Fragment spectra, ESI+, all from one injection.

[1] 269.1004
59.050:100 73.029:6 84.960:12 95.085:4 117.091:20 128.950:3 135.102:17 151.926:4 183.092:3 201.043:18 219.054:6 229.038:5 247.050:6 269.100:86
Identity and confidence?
Ion formula probably C11H18NaO6+. A better scan would help confirm this. (p = 0.68). Retention time: 0.7 min.
Peak assignments: m/z 59.050 C3H7O+; m/z 73.029 C3H5O2+; m/z 117.091 C6H13O2+; m/z 135.102 C6H15O3+; m/z 269.100 C11H18NaO6+ precursor

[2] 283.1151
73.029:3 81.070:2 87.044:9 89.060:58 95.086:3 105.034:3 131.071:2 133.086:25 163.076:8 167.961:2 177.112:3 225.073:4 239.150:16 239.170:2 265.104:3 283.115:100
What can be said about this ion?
Ion formula probably C12H20NaO6+. (p = 0.52). Retention time: 0.7 min.
Peak assignments: m/z 73.029 C3H5O2+; m/z 87.044 C4H7O2+; m/z 89.060 C4H9O2+; m/z 95.086 C7H11+; m/z 105.034 C7H5O+; m/z 133.086 C6H13O3+; m/z 163.076 C10H11O2+; m/z 177.112 C8H17O4+; m/z 225.073 C9H14NaO5+ loss of C3H6O; m/z 265.104 C12H18NaO5+ loss of H2O; m/z 283.115 C12H20NaO6+ precursor

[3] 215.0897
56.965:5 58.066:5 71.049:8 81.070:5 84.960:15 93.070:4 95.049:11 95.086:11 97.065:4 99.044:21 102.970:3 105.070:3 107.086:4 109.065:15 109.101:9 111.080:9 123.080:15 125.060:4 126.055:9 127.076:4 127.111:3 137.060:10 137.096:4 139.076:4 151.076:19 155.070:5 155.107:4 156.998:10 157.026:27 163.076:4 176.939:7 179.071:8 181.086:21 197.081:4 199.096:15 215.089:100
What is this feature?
By mass alone: 127.076 C7H11O2+, 109.101 C8H13+, 105.070 C8H9+, 97.065 C6H9O+, 95.086 C7H11+, 81.070 C6H9+, 71.049 C4H7O+, 58.066 C3H8N+. Retention time: 0.7 min.

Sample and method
Sample origin: Homo sapiens
MS platform: Q Exactive
Material: arm skin swab
Time: day 4
Method: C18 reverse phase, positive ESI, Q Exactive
Extract: ethanol-water (9:1)
